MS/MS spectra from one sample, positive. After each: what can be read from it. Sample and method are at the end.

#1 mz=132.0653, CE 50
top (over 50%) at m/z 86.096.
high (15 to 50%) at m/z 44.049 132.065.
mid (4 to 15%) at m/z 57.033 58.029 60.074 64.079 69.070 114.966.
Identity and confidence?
The ion is C5H10NO3+. Much of the strong signal is not assigned to this ion. The spectrum may be mixed. Observed at 370 s.

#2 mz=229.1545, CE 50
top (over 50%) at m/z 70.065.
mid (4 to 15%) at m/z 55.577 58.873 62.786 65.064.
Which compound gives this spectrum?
The ion is C11H21N2O3+. This scan alone may not settle the call. (p = 0.91). Observed at 365 s.
Peak formulas, by exact mass: m/z 70.065 C4H8N+

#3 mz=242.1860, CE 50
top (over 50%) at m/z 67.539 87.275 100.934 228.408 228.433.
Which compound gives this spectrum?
The ion is C12H24N3O2+. This scan alone may not settle the call. Much of the strong signal is not assigned to this ion. Observed at 364 s.

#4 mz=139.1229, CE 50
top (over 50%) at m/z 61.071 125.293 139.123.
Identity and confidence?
Ion formula probably C8H15N2+. Another ion of the same compound would help confirm this. Much of the strong signal is not assigned to this ion. The spectrum may be mixed. Observed at 365 s.

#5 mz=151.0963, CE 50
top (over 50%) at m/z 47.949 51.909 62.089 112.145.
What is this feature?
Ion formula probably C6H15O4+. Much of the strong signal is not assigned to this ion. The spectrum may be mixed. Observed at 365 s.

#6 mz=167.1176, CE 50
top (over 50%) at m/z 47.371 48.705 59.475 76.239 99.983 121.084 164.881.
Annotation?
Ion formula probably C9H15N2O+. Another ion of the same compound would help confirm this. Much of the strong signal is not assigned to this ion. The spectrum may be mixed. Observed at 367 s.

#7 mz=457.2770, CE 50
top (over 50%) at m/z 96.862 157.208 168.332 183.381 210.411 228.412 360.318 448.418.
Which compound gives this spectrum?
Ion formula probably C22H42NaO8+. Another ion of the same compound would help confirm this. Much of the strong signal is not assigned to this ion. Observed at 369 s.

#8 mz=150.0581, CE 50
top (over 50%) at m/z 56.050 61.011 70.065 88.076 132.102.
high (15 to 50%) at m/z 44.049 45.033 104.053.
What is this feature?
The ion is C5H12NO2S+. (p = 0.99) The spectrum may be mixed. Observed at 369 s.
Peak formulas, by exact mass: m/z 104.053 C4H10NS+; m/z 88.076 C4H10NO+; m/z 70.065 C4H8N+; m/z 61.011 C2H5S+; m/z 56.050 C3H6N+; m/z 45.033 C2H5O+; m/z 44.049 C2H6N+

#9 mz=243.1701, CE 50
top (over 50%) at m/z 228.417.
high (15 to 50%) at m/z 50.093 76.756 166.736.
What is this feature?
The ion is C12H23N2O3+. This scan alone may not settle the call. Much of the strong signal is not assigned to this ion. The spectrum may be mixed. Observed at 367 s.

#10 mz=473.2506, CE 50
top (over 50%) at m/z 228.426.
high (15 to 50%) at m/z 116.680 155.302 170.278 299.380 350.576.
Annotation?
Ion formula probably C22H42KO8+. Another ion of the same compound would help confirm this. Much of the strong signal is not assigned to this ion. Observed at 364 s.

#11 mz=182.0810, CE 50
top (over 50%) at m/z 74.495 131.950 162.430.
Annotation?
The ion is C9H12NO3+. This scan alone may not settle the call. Much of the strong signal is not assigned to this ion. Observed at 365 s.

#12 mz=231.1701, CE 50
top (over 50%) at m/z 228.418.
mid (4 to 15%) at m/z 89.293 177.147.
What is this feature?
The ion is C11H23N2O3+. This scan alone may not settle the call. Much of the strong signal is not assigned to this ion. Observed at 364 s.

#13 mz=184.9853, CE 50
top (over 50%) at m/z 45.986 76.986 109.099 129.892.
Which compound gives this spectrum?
Reads as inorganic or metal-containing ion. (p = 0.65). Observed at 370 s.

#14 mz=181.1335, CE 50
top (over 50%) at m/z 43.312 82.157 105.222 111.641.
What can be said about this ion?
The ion is C10H17N2O+. This scan alone may not settle the call. Much of the strong signal is not assigned to this ion. Observed at 365 s.

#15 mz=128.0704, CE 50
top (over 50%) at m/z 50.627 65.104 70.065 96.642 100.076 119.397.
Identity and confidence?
The ion is C6H10NO2+. Much of the strong signal is not assigned to this ion. Observed at 364 s.

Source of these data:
Acquired on: Thermo Orbitrap Exploris 240
Run type: blank
Sample: material: Bacterial cells
Data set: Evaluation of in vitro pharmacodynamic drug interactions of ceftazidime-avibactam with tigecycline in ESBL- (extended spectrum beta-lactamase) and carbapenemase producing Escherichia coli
